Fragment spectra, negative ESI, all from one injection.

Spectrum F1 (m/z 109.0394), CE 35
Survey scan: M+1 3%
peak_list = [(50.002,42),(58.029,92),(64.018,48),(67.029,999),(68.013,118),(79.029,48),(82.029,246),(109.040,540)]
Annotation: Losses from the precursor: HCN to 82.029, C2H2O to 67.029. Eluted at 14.4 min.

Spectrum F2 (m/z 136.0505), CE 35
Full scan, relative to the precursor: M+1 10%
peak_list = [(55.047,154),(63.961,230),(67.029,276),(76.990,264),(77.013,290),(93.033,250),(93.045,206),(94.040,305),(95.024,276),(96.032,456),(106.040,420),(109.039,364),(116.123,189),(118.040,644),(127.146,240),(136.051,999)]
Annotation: Losses from the precursor: H2O to 118.040, HCN to 109.039, CH2O to 106.040, C2H2O to 94.040. Eluted at 13.9 min.

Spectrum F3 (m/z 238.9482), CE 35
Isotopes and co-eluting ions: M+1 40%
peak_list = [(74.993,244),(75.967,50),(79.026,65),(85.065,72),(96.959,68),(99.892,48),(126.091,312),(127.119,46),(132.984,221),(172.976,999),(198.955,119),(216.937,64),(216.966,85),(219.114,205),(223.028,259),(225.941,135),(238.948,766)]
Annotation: Likely inorganic or metal-containing ion. Eluted at 13.9 min.

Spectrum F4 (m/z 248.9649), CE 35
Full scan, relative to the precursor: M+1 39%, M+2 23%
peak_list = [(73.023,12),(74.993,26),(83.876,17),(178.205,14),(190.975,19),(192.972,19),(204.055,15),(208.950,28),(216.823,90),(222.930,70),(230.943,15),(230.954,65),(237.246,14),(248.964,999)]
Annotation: Likely inorganic or metal-containing ion. Eluted at 14.1 min.

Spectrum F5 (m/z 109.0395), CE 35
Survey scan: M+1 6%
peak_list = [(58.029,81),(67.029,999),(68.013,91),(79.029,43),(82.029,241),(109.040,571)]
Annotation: Losses from the precursor: HCN to 82.029, C2H2O to 67.029. Eluted at 14.0 min.

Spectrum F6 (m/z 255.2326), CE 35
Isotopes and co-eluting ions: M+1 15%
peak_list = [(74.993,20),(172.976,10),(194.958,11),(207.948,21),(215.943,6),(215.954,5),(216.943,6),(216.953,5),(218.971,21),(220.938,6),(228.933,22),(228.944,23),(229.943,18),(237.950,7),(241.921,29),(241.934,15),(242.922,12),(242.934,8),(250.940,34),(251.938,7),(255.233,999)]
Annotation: The ion is C16H31O2-. Eluted at 14.3 min.

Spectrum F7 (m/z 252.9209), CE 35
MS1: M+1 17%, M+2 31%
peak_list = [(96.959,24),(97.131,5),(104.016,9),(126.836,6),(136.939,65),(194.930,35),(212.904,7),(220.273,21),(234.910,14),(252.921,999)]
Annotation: Likely inorganic or metal-containing ion. Eluted at 14.4 min.

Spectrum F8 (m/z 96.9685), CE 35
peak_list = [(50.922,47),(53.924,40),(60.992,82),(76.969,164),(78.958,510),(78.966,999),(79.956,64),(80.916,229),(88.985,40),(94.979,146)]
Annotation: Likely inorganic or metal-containing ion. Eluted at 14.0 min.

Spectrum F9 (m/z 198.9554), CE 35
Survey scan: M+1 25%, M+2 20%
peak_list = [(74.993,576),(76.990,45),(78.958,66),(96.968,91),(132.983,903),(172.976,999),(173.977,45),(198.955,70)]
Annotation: Likely inorganic or metal-containing ion. Eluted at 14.2 min.

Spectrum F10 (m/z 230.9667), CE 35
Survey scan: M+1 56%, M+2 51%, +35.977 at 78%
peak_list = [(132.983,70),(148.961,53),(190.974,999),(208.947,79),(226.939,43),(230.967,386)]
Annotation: Likely inorganic or metal-containing ion. Eluted at 14.0 min.

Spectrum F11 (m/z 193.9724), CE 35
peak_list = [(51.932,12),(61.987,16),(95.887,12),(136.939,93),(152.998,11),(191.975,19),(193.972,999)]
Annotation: Likely inorganic or metal-containing ion. This scan alone may not settle the call. Eluted at 14.4 min.

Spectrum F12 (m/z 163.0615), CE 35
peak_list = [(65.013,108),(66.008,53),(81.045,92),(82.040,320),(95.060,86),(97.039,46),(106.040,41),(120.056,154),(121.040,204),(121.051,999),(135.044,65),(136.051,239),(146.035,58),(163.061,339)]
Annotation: Losses from the precursor: HCN to 136.051, C2H2O to 121.051, HNCO to 120.056. Fragments with one fitting formula: 121.051 C4H9O4-. Eluted at 14.0 min.

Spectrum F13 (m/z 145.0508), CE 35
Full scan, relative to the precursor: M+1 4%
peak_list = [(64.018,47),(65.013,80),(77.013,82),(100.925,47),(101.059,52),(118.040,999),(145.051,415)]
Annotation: Best ion formula, uncertain: C6H9O4-. This scan alone may not settle the call. Some main peaks are unassigned, so the spectrum may be mixed. Eluted at 14.3 min.

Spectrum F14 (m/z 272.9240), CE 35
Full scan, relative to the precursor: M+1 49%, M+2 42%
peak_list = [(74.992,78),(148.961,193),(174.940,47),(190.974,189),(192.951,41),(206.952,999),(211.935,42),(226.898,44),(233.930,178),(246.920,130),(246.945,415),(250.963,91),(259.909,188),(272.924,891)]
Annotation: Likely inorganic or metal-containing ion. Eluted at 14.2 min.

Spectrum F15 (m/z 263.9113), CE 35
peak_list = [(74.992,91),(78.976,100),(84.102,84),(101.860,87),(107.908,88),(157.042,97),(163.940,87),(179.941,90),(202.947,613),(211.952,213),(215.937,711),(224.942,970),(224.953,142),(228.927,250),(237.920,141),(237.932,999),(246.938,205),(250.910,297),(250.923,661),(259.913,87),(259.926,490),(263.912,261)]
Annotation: Likely inorganic or metal-containing ion. Eluted at 14.4 min.

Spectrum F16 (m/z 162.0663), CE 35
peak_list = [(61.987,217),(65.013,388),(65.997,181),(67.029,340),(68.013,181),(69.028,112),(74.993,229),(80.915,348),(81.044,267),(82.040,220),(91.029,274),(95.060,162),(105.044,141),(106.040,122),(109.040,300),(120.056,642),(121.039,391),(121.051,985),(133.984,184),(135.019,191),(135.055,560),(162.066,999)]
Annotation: Losses from the precursor: HCN to 135.055, C2H2O to 120.056. Fragments with one fitting formula: 121.051 C4H9O4-. Eluted at 14.4 min.

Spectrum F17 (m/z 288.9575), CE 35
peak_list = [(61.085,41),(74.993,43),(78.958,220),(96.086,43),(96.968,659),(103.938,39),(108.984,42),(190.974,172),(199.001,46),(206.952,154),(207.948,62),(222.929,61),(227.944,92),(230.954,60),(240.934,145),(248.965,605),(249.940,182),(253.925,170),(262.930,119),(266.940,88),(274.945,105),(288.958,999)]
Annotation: Likely inorganic or metal-containing ion. The spectrum may be mixed. Eluted at 14.0 min.

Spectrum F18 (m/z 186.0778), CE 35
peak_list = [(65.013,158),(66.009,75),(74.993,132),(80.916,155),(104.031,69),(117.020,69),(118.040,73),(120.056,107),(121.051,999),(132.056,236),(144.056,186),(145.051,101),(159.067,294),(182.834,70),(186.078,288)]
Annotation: Best ion formula, uncertain: C9H8N5-. This scan alone may not settle the call. Eluted at 14.1 min.

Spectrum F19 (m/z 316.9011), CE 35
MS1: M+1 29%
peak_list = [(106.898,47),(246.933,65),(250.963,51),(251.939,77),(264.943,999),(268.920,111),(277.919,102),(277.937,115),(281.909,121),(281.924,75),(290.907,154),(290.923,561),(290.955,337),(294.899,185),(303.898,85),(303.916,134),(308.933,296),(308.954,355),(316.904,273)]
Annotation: Likely inorganic or metal-containing ion. Eluted at 14.1 min.

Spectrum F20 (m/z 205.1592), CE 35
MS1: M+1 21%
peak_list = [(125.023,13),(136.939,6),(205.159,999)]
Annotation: Best ion formula, uncertain: C14H21O-. This scan alone may not settle the call. Eluted at 14.5 min.

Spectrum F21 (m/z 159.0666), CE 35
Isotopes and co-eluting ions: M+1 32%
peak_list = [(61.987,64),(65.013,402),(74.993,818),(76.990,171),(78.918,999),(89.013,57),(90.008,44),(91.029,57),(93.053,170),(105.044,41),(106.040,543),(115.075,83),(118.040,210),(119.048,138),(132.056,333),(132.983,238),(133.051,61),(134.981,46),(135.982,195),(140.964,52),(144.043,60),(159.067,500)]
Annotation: Losses from the precursor: HCN to 132.056. Fragments with one fitting formula: 133.051 C5H9O4-. Eluted at 14.1 min.

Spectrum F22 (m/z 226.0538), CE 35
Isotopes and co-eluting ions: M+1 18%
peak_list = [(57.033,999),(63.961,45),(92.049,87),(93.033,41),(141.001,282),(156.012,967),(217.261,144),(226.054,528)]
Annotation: Best ion formula, uncertain: C10H12NO3S-. The call may need more than this one scan. Eluted at 14.0 min.

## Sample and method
Mass spectrometer: Q Exactive
Preparation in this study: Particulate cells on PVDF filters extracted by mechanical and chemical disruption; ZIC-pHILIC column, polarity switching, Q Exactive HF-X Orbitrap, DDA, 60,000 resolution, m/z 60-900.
Run type: pooled QC
Method: HILIC negative mode DDA
Run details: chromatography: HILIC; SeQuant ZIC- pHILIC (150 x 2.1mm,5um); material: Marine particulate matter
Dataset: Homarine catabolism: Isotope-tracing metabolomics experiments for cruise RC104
